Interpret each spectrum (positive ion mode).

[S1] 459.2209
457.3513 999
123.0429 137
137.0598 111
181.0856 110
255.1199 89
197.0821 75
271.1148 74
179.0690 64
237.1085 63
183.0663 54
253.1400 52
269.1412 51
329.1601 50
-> Reads as magnesium adduct ion (MgC16H38N3O8Cl+). Confidence 0.85. It comes off at 11.1 min.

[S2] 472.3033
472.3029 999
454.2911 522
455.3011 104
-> Tentative composition C26H43NNaO5+. This scan alone may not settle the call. It comes off at 5.0 min.

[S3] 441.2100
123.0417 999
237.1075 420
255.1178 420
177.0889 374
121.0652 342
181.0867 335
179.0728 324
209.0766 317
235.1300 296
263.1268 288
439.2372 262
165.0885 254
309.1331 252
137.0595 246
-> Small ions: 121.0652 C8H9O+. It comes off at 10.2 min.

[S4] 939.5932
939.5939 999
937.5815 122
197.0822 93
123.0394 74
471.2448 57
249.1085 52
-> Tentative composition C56H84NaO10+. Another ion of the same compound would help confirm this. It comes off at 9.4 min.

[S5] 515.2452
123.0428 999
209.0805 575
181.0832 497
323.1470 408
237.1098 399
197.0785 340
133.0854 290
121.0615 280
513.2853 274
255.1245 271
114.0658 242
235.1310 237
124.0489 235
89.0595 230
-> Tentative composition C23H40NaO11+. This scan alone may not settle the call. Confidence 0.68. It comes off at 10.1 min.
Peak assignments: 89.0595: C4H9O2+; 123.0428: C5H8NaO2+; 133.0854: C6H13O3+; 181.0832: C8H14NaO3+; 197.0785: C8H14NaO4+; 209.0805: C11H13O4+; 235.1310: C12H20NaO3+; 237.1098: C11H18NaO4+; 323.1470: C15H24NaO6+

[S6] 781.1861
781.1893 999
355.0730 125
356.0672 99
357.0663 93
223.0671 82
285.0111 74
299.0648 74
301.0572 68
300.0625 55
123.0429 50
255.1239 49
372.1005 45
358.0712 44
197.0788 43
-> Reads as siloxane background ion. This scan alone may not settle the call. Confidence 0.93. It comes off at 9.8 min.

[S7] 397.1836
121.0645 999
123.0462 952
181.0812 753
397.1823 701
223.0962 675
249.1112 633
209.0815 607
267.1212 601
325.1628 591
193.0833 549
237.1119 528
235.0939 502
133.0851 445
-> Tentative composition C18H30NaO8+. The call may need more than this one scan. Confidence 0.53. It comes off at 10.1 min.
Peak assignments: 121.0645: C8H9O+; 193.0833: C9H14NaO3+; 209.0815: C11H13O4+; 223.0962: C12H15O4+; 235.0939: C11H16NaO4+; 237.1119: C13H17O4+; 249.1112: C12H18NaO4+; 267.1212: C12H20NaO5+; 325.1628: C15H26NaO6+ (loss of C3H4O2); 397.1823: precursor

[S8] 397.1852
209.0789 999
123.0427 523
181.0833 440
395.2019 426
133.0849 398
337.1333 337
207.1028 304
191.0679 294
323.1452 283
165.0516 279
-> Tentative composition C18H30NaO8+. This scan alone may not settle the call. Confidence 0.66. It comes off at 10.8 min.
Peak assignments: 123.0427: C5H8NaO2+; 181.0833: C8H14NaO3+; 191.0679: C9H12NaO3+; 207.1028: C12H15O3+; 209.0789: C9H14NaO4+

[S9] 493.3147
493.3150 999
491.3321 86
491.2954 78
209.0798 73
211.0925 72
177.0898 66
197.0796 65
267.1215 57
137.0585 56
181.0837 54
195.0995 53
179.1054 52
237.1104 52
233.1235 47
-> Tentative composition C26H46NaO7+. Confidence 0.52. It comes off at 12.0 min.
Peak assignments: 137.0585: C6H10NaO2+; 177.0898: C9H14NaO2+; 179.1054: C9H16NaO2+; 181.0837: C8H14NaO3+; 195.0995: C9H16NaO3+; 197.0796: C8H14NaO4+; 209.0798: C9H14NaO4+; 237.1104: C11H18NaO4+; 267.1215: C12H20NaO5+; 493.3150: precursor

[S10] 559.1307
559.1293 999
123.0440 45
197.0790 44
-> Reads as siloxane background ion. This scan alone may not settle the call. Confidence 0.93. It comes off at 8.3 min.

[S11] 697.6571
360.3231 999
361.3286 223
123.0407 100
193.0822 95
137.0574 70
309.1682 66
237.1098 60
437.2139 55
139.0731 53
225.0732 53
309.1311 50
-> The ion is C44H86N2NaO2+. It comes off at 9.2 min.

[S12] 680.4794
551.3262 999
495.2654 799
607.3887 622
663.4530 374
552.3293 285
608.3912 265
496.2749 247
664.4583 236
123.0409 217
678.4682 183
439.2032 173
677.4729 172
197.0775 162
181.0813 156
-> Tentative composition C42H67NO4P+. This scan alone may not settle the call. It comes off at 11.0 min.

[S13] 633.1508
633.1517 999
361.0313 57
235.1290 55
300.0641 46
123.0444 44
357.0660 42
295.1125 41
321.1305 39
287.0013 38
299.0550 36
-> Reads as siloxane background ion. This scan alone may not settle the call. Confidence 0.93. It comes off at 8.8 min.

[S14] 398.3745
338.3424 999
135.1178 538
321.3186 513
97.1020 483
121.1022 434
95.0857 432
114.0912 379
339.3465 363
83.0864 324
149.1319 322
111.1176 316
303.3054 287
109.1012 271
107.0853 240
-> Small ions: 135.1178 C10H15+, 114.0912 C6H12NO+, 111.1176 C8H15+, 109.1012 C8H13+, 107.0853 C8H11+, 97.1020 C7H13+, 95.0857 C7H11+. It comes off at 9.2 min.

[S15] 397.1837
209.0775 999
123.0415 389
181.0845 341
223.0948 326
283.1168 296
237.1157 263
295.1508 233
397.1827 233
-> The ion is C18H30NaO8+. This scan alone may not settle the call. It comes off at 11.7 min.

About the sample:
Source: Homo sapiens
Instrument: maXis
Study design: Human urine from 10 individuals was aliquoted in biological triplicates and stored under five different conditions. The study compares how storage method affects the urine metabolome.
This injection: material: urine; treatment: storage in freezer for 1 month
Title: Urine Storage Study 5.16.22
